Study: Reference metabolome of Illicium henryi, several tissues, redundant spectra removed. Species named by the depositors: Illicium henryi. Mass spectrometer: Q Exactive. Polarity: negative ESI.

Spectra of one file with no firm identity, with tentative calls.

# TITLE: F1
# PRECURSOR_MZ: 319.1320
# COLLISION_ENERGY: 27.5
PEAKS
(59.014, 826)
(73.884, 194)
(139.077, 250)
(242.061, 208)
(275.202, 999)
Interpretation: Small ions: 139.077 C8H11O2-, 59.014 C2H3O2-. No confident formula. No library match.

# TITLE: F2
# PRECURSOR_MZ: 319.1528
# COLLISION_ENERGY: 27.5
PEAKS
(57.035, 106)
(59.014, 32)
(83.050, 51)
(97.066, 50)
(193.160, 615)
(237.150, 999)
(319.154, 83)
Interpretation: Small ions: 83.050 C5H7O-, 57.035 C3H5O-. No confident formula. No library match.

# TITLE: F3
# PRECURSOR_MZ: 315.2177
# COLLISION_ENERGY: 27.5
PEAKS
(59.014, 999) C2H3O2-
(287.020, 66)
Interpretation: Ion C17H31O5-, likely [M-H]- of C17H32O5; structure open. (p = 0.72)

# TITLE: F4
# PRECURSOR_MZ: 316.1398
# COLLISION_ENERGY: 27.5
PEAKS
(59.014, 55) C2H3O2-
(61.988, 999)
Interpretation: The ion is C14H22NO7-. (p = 0.91)

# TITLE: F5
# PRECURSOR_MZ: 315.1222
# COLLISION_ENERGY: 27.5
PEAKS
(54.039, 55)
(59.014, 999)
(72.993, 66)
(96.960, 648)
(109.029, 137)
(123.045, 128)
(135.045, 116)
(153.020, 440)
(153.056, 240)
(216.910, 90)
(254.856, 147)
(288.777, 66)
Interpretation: Small ions: 153.056 C8H9O3-, 123.045 C7H7O2-, 109.029 C6H5O2-, 72.993 C2HO3-, 59.014 C2H3O2-. No confident formula. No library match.

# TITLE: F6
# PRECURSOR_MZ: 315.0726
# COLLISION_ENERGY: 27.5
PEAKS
(59.014, 263) C2H3O2-
(65.040, 36)
(96.960, 251)
(109.029, 999) C6H5O2-
(123.045, 109) C7H7O2-
(153.020, 519) C7H5O4-
(153.056, 107) C8H9O3-
(254.858, 39)
(315.072, 190) C13H15O9- precursor
Interpretation: [M-H]- of C13H16O9; a weak lead is 2,3-dihydroxybenzoic acid 3-O-glucoside, O=C(O)c1cccc(OC2OC(CO)C(O)C(O)C2O)c1O or something close to it. Class: Organooxygen compounds. (p = 0.51).
Chance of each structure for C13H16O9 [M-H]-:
- 0.18 2,3-dihydroxybenzoic acid 3-O-glucoside, O=C(O)c1cccc(OC2OC(CO)C(O)C(O)C2O)c1O
- 0.09 Protocatechuic acid 3-glucoside, O=C(O)c1ccc(O)c(OC2OC(CO)C(O)C(O)C2O)c1
- 0.06 Protocatechuic acid 4-O-beta-glucoside, O=C(O)c1ccc(OC2OC(CO)C(O)C(O)C2O)c(O)c1
- 0.67 none of these

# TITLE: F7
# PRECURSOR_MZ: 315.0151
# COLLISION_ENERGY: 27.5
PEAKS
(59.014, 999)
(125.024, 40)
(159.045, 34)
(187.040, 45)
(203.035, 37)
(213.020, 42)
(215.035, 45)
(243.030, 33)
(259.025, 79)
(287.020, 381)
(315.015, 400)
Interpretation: Tentative composition C15H7O8-.

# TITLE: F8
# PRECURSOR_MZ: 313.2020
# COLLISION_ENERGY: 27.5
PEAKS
(59.014, 999) C2H3O2-
Interpretation: Ion C17H29O5-, likely [M-H]- of C17H30O5; structure open. (p = 0.89)

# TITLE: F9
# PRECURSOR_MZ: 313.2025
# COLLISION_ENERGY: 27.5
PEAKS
(59.014, 999) C2H3O2-
(253.181, 76) C15H25O3-
Interpretation: Ion C17H29O5-, likely [M-H]- of C17H30O5; structure open. (p = 0.89)

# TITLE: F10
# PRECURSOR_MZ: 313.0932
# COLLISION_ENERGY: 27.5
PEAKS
(59.014, 139) C2H3O2-
(71.014, 98) C3H3O2-
(73.029, 37)
(85.030, 63) C4H5O2-
(101.024, 58) C4H5O3-
(107.050, 999) C7H7O-
(113.025, 42) C5H5O3-
(151.040, 43) C8H7O3-
(161.046, 60) C6H9O5-
Interpretation: [M-H]- of C14H18O8; a weak lead is O=C(O)Cc1ccc(OC2OC(CO)C(O)C(O)C2O)cc1 or something close to it. Class: Organooxygen compounds. (p = 0.51).
Chance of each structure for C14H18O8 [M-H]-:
- 0.26 O=C(O)Cc1ccc(OC2OC(CO)C(O)C(O)C2O)cc1
- 0.74 none of these

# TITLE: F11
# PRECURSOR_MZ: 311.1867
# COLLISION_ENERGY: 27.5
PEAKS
(59.014, 999) C2H3O2-
Interpretation: Ion C17H27O5-, likely [M-H]- of C17H28O5; structure open. (p = 0.80)

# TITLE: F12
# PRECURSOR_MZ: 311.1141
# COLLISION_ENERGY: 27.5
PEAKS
(57.035, 97) C3H5O-
(59.014, 220) C2H3O2-
(83.050, 999) C5H7O-
(95.051, 70) C6H7O-
(97.030, 95) C5H5O2-
(109.030, 116) C6H5O2-
(121.066, 55) C8H9O-
(122.038, 58)
(123.082, 53) C8H11O-
(127.040, 53) C6H7O3-
(137.061, 73) C8H9O2-
(155.072, 64) C8H11O3-
(177.129, 57) C12H17O-
(183.066, 145) C9H11O4-
(187.113, 148) C13H15O-
(267.124, 239) C14H19O5-
(311.114, 346) C15H19O7- precursor
Interpretation: Tentative composition C15H19O7-. (p = 0.83)

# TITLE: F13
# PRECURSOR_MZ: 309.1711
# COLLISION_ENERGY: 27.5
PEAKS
(59.014, 999) C2H3O2-
(167.108, 70) C10H15O2-
Interpretation: Ion C17H25O5-, likely [M-H]- of C17H26O5; structure open. (p = 0.71)

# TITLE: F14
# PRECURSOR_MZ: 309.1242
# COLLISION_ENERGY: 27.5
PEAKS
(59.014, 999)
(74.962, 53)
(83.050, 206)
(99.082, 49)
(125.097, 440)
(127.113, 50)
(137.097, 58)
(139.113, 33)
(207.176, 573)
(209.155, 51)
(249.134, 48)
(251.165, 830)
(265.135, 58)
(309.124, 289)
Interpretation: [M-H]- of C18H18N2O3; a weak lead is Orantinib, Cc1[nH]c(C=C2C(O)=Nc3ccccc32)c(C)c1CCC(=O)O or something close to it.

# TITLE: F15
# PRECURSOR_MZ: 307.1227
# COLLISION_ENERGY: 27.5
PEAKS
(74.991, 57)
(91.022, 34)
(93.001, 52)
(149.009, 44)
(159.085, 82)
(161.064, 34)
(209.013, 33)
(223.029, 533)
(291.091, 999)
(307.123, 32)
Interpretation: Tentative formulas, best first: C13H23O6S-, score 0.48. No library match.

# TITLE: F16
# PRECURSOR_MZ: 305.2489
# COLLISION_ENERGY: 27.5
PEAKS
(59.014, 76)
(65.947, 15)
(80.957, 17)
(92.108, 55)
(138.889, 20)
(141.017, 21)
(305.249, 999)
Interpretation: Tentative composition C20H33O2-.
